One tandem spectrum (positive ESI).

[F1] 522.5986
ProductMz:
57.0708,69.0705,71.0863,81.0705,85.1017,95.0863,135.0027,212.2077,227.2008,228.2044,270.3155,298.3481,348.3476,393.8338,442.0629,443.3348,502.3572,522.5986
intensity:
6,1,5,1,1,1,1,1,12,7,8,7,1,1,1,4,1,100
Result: Tentative composition C36H76N+. Observed at 1400 s.

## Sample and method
Organism: Cyrtopodium glutiniferum
Mass spectrometer: Q Exactive Plus
Preparation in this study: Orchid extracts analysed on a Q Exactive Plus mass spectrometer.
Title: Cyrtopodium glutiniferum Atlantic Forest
